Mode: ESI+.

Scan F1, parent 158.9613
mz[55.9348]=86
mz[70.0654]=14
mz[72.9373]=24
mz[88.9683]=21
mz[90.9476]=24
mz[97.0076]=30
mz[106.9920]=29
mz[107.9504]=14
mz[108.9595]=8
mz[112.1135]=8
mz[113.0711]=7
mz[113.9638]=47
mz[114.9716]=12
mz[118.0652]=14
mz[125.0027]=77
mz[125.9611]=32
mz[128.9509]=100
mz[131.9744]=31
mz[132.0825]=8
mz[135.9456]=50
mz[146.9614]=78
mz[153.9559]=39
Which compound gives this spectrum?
Reads as inorganic or metal-containing ion. Confidence 0.80. tR 1.4 min.

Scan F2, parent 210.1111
mz[56.9655]=10
mz[70.0654]=100 <C4H8N+ loss of C7H8O3>
mz[84.0809]=36 <C5H10N+ loss of C6H6O3>
mz[86.0965]=76 <C5H12N+ loss of C6H4O3>
mz[91.0547]=10 <C7H7+ loss of C4H9NO3>
mz[93.0706]=10 <C7H9+ loss of C4H7NO3>
mz[96.0453]=21 <C5H6NO+ loss of C6H10O2>
mz[98.0609]=19 <C5H8NO+ loss of C6H8O2>
mz[119.0868]=18 <C9H11+ loss of C2H5NO3>
mz[120.0808]=69 <C8H10N+ loss of C3H6O3>
mz[121.0664]=19
mz[129.1035]=17
mz[136.0775]=22
mz[149.0602]=30 <C9H9O2+ loss of C2H7NO>
mz[151.0409]=9
mz[164.1084]=23
mz[165.1043]=18
mz[167.0703]=51 <C9H11O3+ loss of C2H5N>
mz[181.0884]=29
mz[183.1510]=10
mz[192.1043]=17
mz[210.1127]=100 <C11H16NO3+ precursor>
What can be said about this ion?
Tentative composition C11H16NO3+. A better scan would help confirm this. Confidence 0.85. tR 1.4 min.

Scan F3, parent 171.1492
mz[55.0547]=8 <C4H7+ loss of C5H12N2O>
mz[70.0654]=13 <C4H8N+ loss of C5H11NO>
mz[72.0446]=47 <C3H6NO+ loss of C6H13N>
mz[72.0816]=6 <C4H10N+ loss of C5H9NO>
mz[81.0702]=10 <C6H9+ loss of C3H10N2O>
mz[83.0857]=13 <C6H11+ loss of C3H8N2O>
mz[84.0811]=11 <C5H10N+ loss of C4H9NO>
mz[86.0973]=6 <C5H12N+ loss of C4H7NO>
mz[89.0710]=80 <C3H9N2O+ loss of C6H10>
mz[107.9517]=7
mz[111.0452]=5
mz[116.0720]=9
mz[122.0194]=11
mz[125.0613]=5
mz[125.9610]=9
mz[126.0917]=8 <C7H12NO+ loss of C2H7N>
mz[130.9666]=14
mz[148.9771]=41
mz[149.9421]=6
mz[150.0153]=24
mz[168.0204]=5
mz[171.1491]=100 <C9H19N2O+ precursor>
Best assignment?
[M+H]+ of C9H18N2O; best candidate, uncertain: 3-Cyclohexyl-1,1-dimethylurea, CN(C)C(=O)NC1CCCCC1. Confidence 0.59. tR 1.3 min.
Candidates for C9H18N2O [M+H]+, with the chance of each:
  3-Cyclohexyl-1,1-dimethylurea, CN(C)C(=O)NC1CCCCC1, p=0.59
  something else, p=0.41

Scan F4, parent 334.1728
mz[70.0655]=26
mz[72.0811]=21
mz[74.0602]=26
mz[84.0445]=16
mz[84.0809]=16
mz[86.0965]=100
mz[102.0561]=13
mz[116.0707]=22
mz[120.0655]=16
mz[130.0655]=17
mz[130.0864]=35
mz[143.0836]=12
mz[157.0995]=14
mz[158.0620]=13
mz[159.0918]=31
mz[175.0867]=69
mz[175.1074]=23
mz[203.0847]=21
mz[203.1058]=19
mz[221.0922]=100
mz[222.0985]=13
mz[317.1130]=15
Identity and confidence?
Fragments with one fitting formula: 130.0655 C9H8N+, 120.0655 C4H10NO3+, 116.0707 C5H10NO2+, 102.0561 C4H8NO2+, 86.0965 C5H12N+, 84.0809 C5H10N+, 84.0445 C4H6NO+, 74.0602 C3H8NO+, 72.0811 C4H10N+, 70.0655 C4H8N+. Possible markers: 130.0655 (indole methylene), 86.0965 (leucine or isoleucine immonium), 84.0809 (lysine or pipecolate immonium). No formula scored well. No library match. tR 1.3 min.

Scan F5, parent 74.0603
mz[56.0499]=69 <C3H6N+ loss of H2O>
mz[56.9652]=9
mz[57.0340]=44 <C3H5O+ loss of NH3>
mz[58.0292]=6 <C2H4NO+ loss of CH4>
mz[59.5216]=7
mz[68.5272]=4
mz[71.0293]=7
mz[74.0603]=100 <C3H8NO+ precursor>
What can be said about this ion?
The ion is C3H8NO+. May be an in-source fragment. Confidence 1.00. tR 1.4 min.

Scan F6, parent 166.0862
mz[84.9598]=38
mz[102.9702]=9
mz[120.0809]=100 <C8H10N+ phenylalanine immonium>
mz[120.9810]=6
mz[121.0842]=11
mz[138.0552]=5 <C7H8NO2+ loss of C2H4>
mz[142.9672]=17
Annotation?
[M+H]+ of C9H11NO2, probably Phenylalanine, NC(Cc1ccccc1)C(=O)O. Confidence 0.81. tR 1.3 min.
Candidates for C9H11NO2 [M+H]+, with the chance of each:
  Phenylalanine, NC(Cc1ccccc1)C(=O)O, p=0.81
  something else, p=0.19

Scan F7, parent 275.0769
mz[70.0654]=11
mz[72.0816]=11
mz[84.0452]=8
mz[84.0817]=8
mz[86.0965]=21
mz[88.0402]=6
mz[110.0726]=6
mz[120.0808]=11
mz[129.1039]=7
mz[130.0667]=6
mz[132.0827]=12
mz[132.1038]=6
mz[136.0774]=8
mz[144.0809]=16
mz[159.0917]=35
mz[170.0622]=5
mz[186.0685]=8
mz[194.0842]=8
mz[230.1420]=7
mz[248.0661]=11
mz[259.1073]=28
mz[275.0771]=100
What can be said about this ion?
Neutral losses: HCN to 248.0661. Fragments with one fitting formula: 120.0808 C8H10N+, 88.0402 C3H6NO2+, 84.0817 C5H10N+, 84.0452 C4H6NO+, 72.0816 C4H10N+, 70.0654 C4H8N+. Possible markers: 120.0808 (phenylalanine immonium), 84.0817 (lysine or pipecolate immonium), 84.0452 (glutamate or glutamine fragment). No formula scored well. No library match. tR 1.4 min.

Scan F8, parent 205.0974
mz[118.0653]=8 <C8H8N+ (piece *c1c[nH]c2ccccc12)>
mz[132.0810]=4 <C9H10N+ (piece *Cc1c[nH]c2ccccc12)>
mz[144.0810]=12 <C10H10N+ loss of CH3NO2>
mz[146.0602]=72 <C9H8NO+ loss of C2H5NO>
mz[147.0637]=8
mz[159.0918]=8 <C10H11N2+ tryptophan immonium>
mz[178.0499]=39
mz[188.0709]=100 <C11H10NO2+ loss of NH3>
mz[189.0744]=16
Identity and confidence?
[M+H]+ of C11H12N2O2, probably Tryptophan, NC(Cc1c[nH]c2ccccc12)C(=O)O. Confidence 0.88. tR 1.5 min.
Candidates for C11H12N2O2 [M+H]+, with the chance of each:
  Tryptophan, NC(Cc1c[nH]c2ccccc12)C(=O)O, p=0.88
  something else, p=0.12

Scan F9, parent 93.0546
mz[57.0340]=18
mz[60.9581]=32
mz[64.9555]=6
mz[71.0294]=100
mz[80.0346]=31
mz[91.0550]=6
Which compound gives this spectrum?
The ion is C3H9O3+. Much of the strong signal is not assigned to this ion. tR 1.3 min.

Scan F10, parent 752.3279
mz[60.0452]=15 <C2H6NO+>
mz[84.0453]=32 <C4H6NO+>
mz[86.0974]=65 <C5H12N+>
mz[102.0550]=100 <C4H8NO2+>
mz[129.0673]=24
mz[130.0517]=10
mz[147.0785]=43
mz[157.0631]=41
mz[173.1309]=40
mz[175.0731]=20 <C7H7N6+>
mz[189.0891]=8 <C8H9N6+>
mz[199.0721]=46
mz[217.0848]=42
mz[223.0742]=10
mz[231.0998]=8
mz[241.0858]=38 <C15H13O3+>
mz[259.0951]=24
mz[286.1073]=41
mz[310.1062]=12
mz[346.1294]=15
mz[433.1659]=10
mz[520.1983]=10
Annotation?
Tentative composition C29H50N7O16+. Confidence 0.62. tR 1.4 min.

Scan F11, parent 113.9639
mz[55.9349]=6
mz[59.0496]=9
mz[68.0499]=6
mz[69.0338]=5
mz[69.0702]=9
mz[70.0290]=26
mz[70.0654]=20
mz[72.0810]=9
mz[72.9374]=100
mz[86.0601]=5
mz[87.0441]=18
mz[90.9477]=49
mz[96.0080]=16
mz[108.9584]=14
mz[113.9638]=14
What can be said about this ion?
Likely iron adduct ion: FeC2H4NO+. Confidence 0.97. tR 1.3 min.

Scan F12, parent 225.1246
mz[70.0654]=45 <C4H8N+ loss of C7H9NO3>
mz[84.0452]=22 <C4H6NO+ loss of C7H11NO2>
mz[84.0807]=46 <C5H10N+ loss of C6H7NO3>
mz[86.0966]=59 <C5H12N+ loss of C6H5NO3>
mz[93.0703]=14 <C7H9+ loss of C4H8N2O3>
mz[107.0502]=20 <C7H7O+ loss of C4H10N2O2>
mz[113.9651]=30
mz[120.0821]=22
mz[130.0868]=12 <C6H12NO2+ loss of C5H5NO>
mz[134.0602]=33 <C8H8NO+ loss of C3H9NO2>
mz[134.0965]=100 <C9H12N+ loss of C2H5NO3>
mz[136.0759]=36 <C8H10NO+ loss of C3H7NO2>
mz[150.0550]=90 <C8H8NO2+ loss of C3H9NO>
mz[161.1074]=89 <C10H13N2+ loss of CH2O2 + H2O>
mz[162.0571]=59
mz[162.1116]=14
mz[167.0725]=19
mz[180.0681]=30
mz[180.1160]=23
mz[197.1316]=22
mz[208.0624]=14
mz[209.1321]=23
Identity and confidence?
Ion C11H17N2O3+, likely [M+H]+ of C11H16N2O3; structure open. A better scan would help confirm this. Confidence 0.73. tR 1.4 min.
Candidates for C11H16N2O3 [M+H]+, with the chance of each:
  2-amino-6-(2-formylpyrrol-1-yl)hexanoic acid, NC(CCCCn1cccc1C=O)C(=O)O, p=0.16
  O=CNC(CCCCn1cccc1)C(=O)O (in silico), p=0.04
  something else, p=0.80

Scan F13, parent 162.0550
mz[116.9662]=8
mz[120.0445]=100 <C7H6NO+ loss of C2H2O>
mz[121.0285]=15 <C7H5O2+ loss of C2H3N>
mz[121.0478]=10
mz[139.9823]=22
mz[162.0549]=15 <C9H8NO2+ precursor>
Annotation?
[M+H-H2O]+ of C9H9NO3, probably 4-Acetamidobenzoic acid, CC(=O)Nc1ccc(C(=O)O)cc1. Confidence 0.79. tR 1.4 min.
Candidates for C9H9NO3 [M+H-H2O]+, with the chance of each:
  4-Acetamidobenzoic acid, CC(=O)Nc1ccc(C(=O)O)cc1, p=0.79
  N-Acetylanthranilic acid, CC(=O)Nc1ccccc1C(=O)O, p=0.04
  something else, p=0.17

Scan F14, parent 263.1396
mz[70.0655]=100 <C4H8N+ loss of C10H11NO3>
mz[71.0687]=5
mz[86.0965]=19 <C5H12N+ loss of C9H7NO3>
mz[120.0810]=4 <C8H10N+ loss of C6H9NO3>
mz[122.0713]=4
mz[263.1391]=17 <C14H19N2O3+ precursor>
Which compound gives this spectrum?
Likely Prolylyphenylalanine, O=C(O)C(Cc1ccccc1)NC(=O)C1CCCN1 or a close isomer (C14H18N2O3, [M+H]+). Confidence 0.79. tR 1.3 min.
Candidates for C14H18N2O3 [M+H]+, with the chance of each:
  Prolylyphenylalanine, O=C(O)C(Cc1ccccc1)NC(=O)C1CCCN1, p=0.79
  something else, p=0.21

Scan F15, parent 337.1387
mz[70.0655]=35 <C4H8N+>
mz[72.0810]=100 <C4H10N+>
mz[74.0602]=19 <C3H8NO+>
mz[84.0815]=16 <C5H10N+>
mz[86.0964]=31 <C5H12N+>
mz[116.0720]=18
mz[120.0810]=83 <C8H10N+>
mz[127.0502]=24 <C5H7N2O2+>
mz[129.1023]=45 <C6H13N2O+>
mz[136.0761]=52 <C8H10NO+>
mz[146.0604]=28 <C9H8NO+ loss of C7H13NO5>
mz[166.0865]=36 <C9H12NO2+ loss of C7H9NO4>
mz[182.0813]=45 <C9H12NO3+ loss of C7H9NO3>
mz[188.0573]=20
mz[188.0734]=51
mz[193.0978]=31 <C10H13N2O2+ loss of C6H8O4>
mz[221.1317]=15
mz[229.0970]=48 <C13H13N2O2+ loss of C3H8O4>
mz[239.1066]=23
mz[301.1222]=18
mz[302.1070]=19
mz[319.1330]=16
What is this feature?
Ion C16H21N2O6+, likely [M+H]+ of C16H20N2O6; structure open. A better scan would help confirm this. Confidence 0.86. tR 1.4 min.

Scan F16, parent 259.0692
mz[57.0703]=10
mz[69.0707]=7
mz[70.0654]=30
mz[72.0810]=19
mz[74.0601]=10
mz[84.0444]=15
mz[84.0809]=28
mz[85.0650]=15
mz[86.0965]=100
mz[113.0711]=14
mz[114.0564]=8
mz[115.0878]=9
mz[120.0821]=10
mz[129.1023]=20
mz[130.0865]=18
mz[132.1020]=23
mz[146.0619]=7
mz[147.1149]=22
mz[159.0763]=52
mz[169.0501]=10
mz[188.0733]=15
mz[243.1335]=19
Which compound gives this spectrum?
The ion is C11H12N2NaO4+. Another ion of the same compound would help confirm this. tR 1.4 min.

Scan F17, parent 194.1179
mz[58.0656]=17 <C3H8N+ loss of C8H8O2>
mz[70.0654]=8 <C4H8N+ loss of C7H8O2>
mz[72.0815]=3 <C4H10N+ loss of C7H6O2>
mz[84.0815]=5 <C5H10N+ loss of C6H6O2>
mz[86.0965]=10 <C5H12N+ loss of C6H4O2>
mz[89.0606]=4
mz[106.0653]=12 <C7H8N+ loss of C4H8O2>
mz[107.0499]=3 <C7H7O+ loss of C4H9NO>
mz[109.9587]=9
mz[120.0824]=4
mz[135.0443]=54 <C8H7O2+ loss of C3H9N>
mz[136.0490]=4
mz[149.9630]=3
mz[150.0550]=13 <C8H8NO2+ loss of C3H8>
mz[170.9730]=8
mz[172.9535]=7
mz[175.1208]=3
mz[190.9656]=3
mz[194.1179]=100 <C11H16NO2+ precursor>
Which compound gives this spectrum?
Ion C11H16NO2+, likely [M+H]+ of C11H15NO2; structure open. Confidence 0.82. tR 1.3 min.

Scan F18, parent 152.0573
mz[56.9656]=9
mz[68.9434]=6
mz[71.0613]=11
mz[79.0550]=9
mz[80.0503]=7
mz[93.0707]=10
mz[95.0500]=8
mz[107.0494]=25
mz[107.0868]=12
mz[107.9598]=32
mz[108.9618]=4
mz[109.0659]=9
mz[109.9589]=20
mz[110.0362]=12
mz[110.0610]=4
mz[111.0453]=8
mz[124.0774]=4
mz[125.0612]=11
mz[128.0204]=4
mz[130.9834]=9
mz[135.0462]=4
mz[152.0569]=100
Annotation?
The ion is C5H6N5O+. A better scan would help confirm this. tR 1.3 min.

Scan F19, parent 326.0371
mz[70.0654]=21 <C4H8N+>
mz[86.0965]=9
mz[110.0714]=35 <C5H8N3+>
mz[132.0808]=5 <C9H10N+ loss of C2H2N4O3S2>
mz[156.0772]=5
mz[213.1236]=6
mz[232.0287]=13 <C9H6N5OS+ loss of C2H6O2S>
mz[233.0362]=40
mz[234.0423]=11
mz[246.0440]=16 <C10H8N5OS+ loss of CH4O2S>
mz[260.0233]=20 <C10H6N5O2S+ loss of CH6OS>
mz[261.0309]=43
mz[262.0359]=7
mz[279.0243]=7
mz[279.9998]=7
mz[280.0359]=6
mz[295.0180]=10
mz[296.0246]=8
mz[308.0261]=62 <C11H10N5O2S2+ loss of H2O>
mz[309.0298]=12
mz[310.0279]=7
mz[326.0371]=100 <C11H12N5O3S2+ precursor>
Best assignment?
[M+H]+ of C11H11N5O3S2, probably Urothion, CSc1c(C(O)CO)sc2nc3nc(N)[nH]c(=O)c3nc12. Confidence 0.77. tR 1.4 min.
Candidates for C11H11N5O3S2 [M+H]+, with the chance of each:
  Urothion, CSc1c(C(O)CO)sc2nc3nc(N)[nH]c(=O)c3nc12, p=0.77
  something else, p=0.23

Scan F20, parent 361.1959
mz[70.0654]=12 <C4H8N+>
mz[72.0811]=11 <C4H10N+>
mz[86.0965]=100 <C5H12N+>
mz[87.0996]=11
mz[116.0707]=21 <C5H10NO2+>
mz[150.0915]=11 <C9H12NO+>
mz[164.1070]=29 <C10H14NO+ loss of C6H15NO6>
mz[166.1249]=9
mz[182.1179]=12 <C10H16NO2+ loss of C6H13NO5>
mz[199.1809]=27 <C11H23N2O+ loss of C5H6O6>
mz[200.1284]=87 <C10H18NO3+ loss of C6H11NO4>
mz[200.1871]=8
mz[201.1322]=12
mz[210.1125]=7 <C11H16NO3+ loss of C5H13NO4>
mz[218.1391]=16 <C10H20NO4+ loss of C6H9NO3>
mz[227.1756]=10 <C12H23N2O2+ loss of C4H6O5>
mz[307.1643]=68 <C16H23N2O4+ loss of 3 H2O>
mz[308.1673]=15
mz[309.1799]=27
mz[325.1754]=38 <C16H25N2O5+ loss of 2 H2O>
mz[326.1785]=10
mz[343.1867]=15 <C16H27N2O6+ loss of H2O>
What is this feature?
Ion C16H29N2O7+, likely [M+H]+ of C16H28N2O7; structure open. Likely class: Carboxylic acids and derivatives. Confidence 0.88. tR 1.4 min.

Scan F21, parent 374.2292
mz[70.0654]=20 <C4H8N+>
mz[72.0810]=13 <C4H10N+>
mz[84.0445]=7 <C4H6NO+>
mz[84.0810]=6 <C5H10N+>
mz[86.0965]=100 <C5H12N+>
mz[87.1007]=5
mz[116.0706]=10 <C5H10NO2+>
mz[130.0503]=7 <C5H8NO3+>
mz[136.0776]=5
mz[147.0785]=6
mz[148.0608]=8 <C5H10NO4+>
mz[178.1254]=4
mz[199.1809]=35 <C11H23N2O+ loss of C6H9NO5>
mz[200.1865]=5
mz[214.1437]=6 <C11H20NO3+ loss of C6H12N2O3>
mz[227.1754]=15 <C12H23N2O2+ loss of C5H9NO4>
mz[232.1178]=22 <C10H18NO5+ loss of C7H14N2O>
mz[233.1303]=7
mz[261.1483]=10 <C16H21O3+ loss of CH11N3O3>
mz[321.1797]=7 <C17H25N2O4+ loss of 2 H2O + NH3>
mz[339.1969]=5
What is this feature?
[M+H]+ of C17H31N3O6; a weak lead is Ile-Ile-Glu, CCC(C)C(N)C(=O)NC(C(=O)NC(CCC(=O)O)C(=O)O)C(C)CC or something close to it. Confidence 0.51. tR 1.4 min.
Candidates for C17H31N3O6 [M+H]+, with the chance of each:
  Ile-Ile-Glu, CCC(C)C(N)C(=O)NC(C(=O)NC(CCC(=O)O)C(=O)O)C(C)CC, p=0.16
  Leu-Leu-Glu, CC(C)CC(N)C(=O)NC(CC(C)C)C(=O)NC(CCC(=O)O)C(=O)O, p=0.10
  Ile-Leu-Glu, CCC(C)C(N)C(=O)NC(CC(C)C)C(=O)NC(CCC(=O)O)C(=O)O, p=0.07
  Leu-Ile-Glu, CCC(C)C(NC(=O)C(N)CC(C)C)C(=O)NC(CCC(=O)O)C(=O)O, p=0.05
  something else, p=0.62

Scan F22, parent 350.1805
mz[60.0813]=3 <C3H10N+>
mz[70.0654]=5 <C4H8N+>
mz[72.0811]=8 <C4H10N+>
mz[84.0452]=2 <C4H6NO+>
mz[86.0964]=7 <C5H12N+>
mz[102.0561]=2 <C4H8NO2+>
mz[111.0441]=7 <C6H7O2+>
mz[120.0809]=13 <C8H10N+>
mz[136.0758]=5 <C8H10NO+>
mz[143.1181]=5
mz[148.1333]=5 <C7H18NO2+>
mz[157.0513]=2
mz[166.0870]=3 <C9H12NO2+ loss of C6H16O6>
mz[171.1152]=2
mz[186.0902]=2 <C12H12NO+ loss of C3H16O7>
mz[188.0708]=3 <C11H10NO2+ loss of C4H18O6>
mz[190.1441]=5 <C9H20NO3+ loss of C6H8O5>
mz[223.1112]=3
mz[232.1539]=6 <C11H22NO4+ loss of C4H6O4>
mz[290.1592]=13 <C13H24NO6+ loss of C2H4O2>
mz[291.1618]=3
mz[350.1809]=100 <C15H28NO8+ precursor>
Best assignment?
Tentative composition C15H28NO8+. Confidence 0.81. tR 1.3 min.

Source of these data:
Organism: Mus musculus
Acquired on: Q-Exactive
Preparation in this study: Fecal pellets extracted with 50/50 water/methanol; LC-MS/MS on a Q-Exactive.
Sample: setting: In chamber; dose: 4 weeks; cage: 10; latitude and longitude as deposited: 32.84 N, 117.26 W; extract: 50/50 water/methanol; genotype: LDLR knockout; treatment: intermittent hypoxia (IHH); time: collection 9; material: feces; medium: high-fat diet
Project: Mouse Fecal Metabolites
Repository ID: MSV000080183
